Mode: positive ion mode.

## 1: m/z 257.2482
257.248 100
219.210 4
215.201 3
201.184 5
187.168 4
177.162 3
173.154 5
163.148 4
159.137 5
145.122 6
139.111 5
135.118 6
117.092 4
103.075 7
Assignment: Best ion formula, uncertain: C16H33O2+. tR 8.7 min.
Assigned peaks: 257.248: C16H33O2+ precursor; 215.201: C13H27O2+ (C3H6 lost); 201.184: C12H25O2+ (C4H8 lost); 187.168: C11H23O2+ (C5H10 lost); 173.154: C10H21O2+ (C6H12 lost); 145.122: C8H17O2+; 139.111: C9H15O+; 135.118: C10H15+; 117.092: C6H13O2+; 103.075: C5H11O2+
Chance of each structure for C16H32O2 [M+H]+: Methyl pentadecanoate, CCCCCCCCCCCCCCC(=O)OC: 18%; other: 82%

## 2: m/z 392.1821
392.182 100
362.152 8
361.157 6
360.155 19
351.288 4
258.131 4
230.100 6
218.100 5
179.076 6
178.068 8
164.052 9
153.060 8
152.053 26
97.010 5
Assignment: Precursor loses CH4O to 360.155. tR 8.8 min.

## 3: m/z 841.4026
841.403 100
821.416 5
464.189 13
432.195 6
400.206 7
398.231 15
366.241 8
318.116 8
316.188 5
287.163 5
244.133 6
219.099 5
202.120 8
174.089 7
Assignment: Not annotated. tR 8.9 min.

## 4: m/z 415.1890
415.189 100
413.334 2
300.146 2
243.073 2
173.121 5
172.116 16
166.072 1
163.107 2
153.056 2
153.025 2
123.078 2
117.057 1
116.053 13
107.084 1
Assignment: Best ion formula, uncertain: C18H36N2NaOS3+. tR 9.0 min.
Assigned peaks: 415.189: C18H36N2NaOS3+ precursor; 300.146: C15H26NOS2+; 172.116: C9H18NS+; 166.072: C6H16NS2+; 153.025: C7H7NOS+•; 123.078: C6H12NaO+; 116.053: C5H10NS+
Chance of each structure for C18H36N2OS3 [M+Na]+: CCCCN(CCCC)C(=S)S(=O)C(=S)N(CCCC)CCCC (in silico): 16%; other: 84%

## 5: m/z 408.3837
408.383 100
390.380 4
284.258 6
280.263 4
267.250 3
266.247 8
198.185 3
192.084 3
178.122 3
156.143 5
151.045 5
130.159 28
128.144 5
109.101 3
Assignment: Best ion formula, uncertain: C26H50NO2+. tR 9.3 min.
Assigned peaks: 408.383: C26H50NO2+ precursor; 284.258: C17H34NO2+; 280.263: C18H34NO+; 266.247: C17H32NO+; 198.185: C12H24NO+; 178.122: C11H16NO+; 130.159: C8H20N+; 128.144: C8H18N+; 109.101: C8H13+

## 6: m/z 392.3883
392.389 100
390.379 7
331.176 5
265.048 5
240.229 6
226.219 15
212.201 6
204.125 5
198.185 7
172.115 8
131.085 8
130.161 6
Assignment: Best ion formula, uncertain: C26H50NO+. tR 9.3 min.

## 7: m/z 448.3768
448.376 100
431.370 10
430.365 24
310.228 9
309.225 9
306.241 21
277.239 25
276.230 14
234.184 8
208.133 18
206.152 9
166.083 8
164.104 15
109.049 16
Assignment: Ion C26H51NNaO3+, likely [M+Na]+ of C26H51NO3; structure open. This ion alone may not settle the call. tR 9.3 min.
Assigned peaks: 448.376: C26H51NNaO3+ precursor; 430.365: C26H49NNaO2+ (H2O lost); 306.241: C17H33NNaO2+; 276.230: C16H31NNaO+; 234.184: C15H24NO+; 206.152: C11H21NNaO+; 166.083: C7H13NNaO2+; 164.104: C8H15NNaO+

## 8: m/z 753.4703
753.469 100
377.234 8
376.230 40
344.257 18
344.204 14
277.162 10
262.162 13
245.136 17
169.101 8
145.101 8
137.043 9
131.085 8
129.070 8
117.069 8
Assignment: Fragments with one fitting formula: 169.101 C13H13+, 145.101 C11H13+, 131.085 C10H11+, 129.070 C10H9+, 117.069 C9H9+. tR 9.4 min.

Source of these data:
Sample origin: Cyanobacteria
Acquired on: maXis
Dataset: Cyanobacteria Plate 32 33 34
Accession: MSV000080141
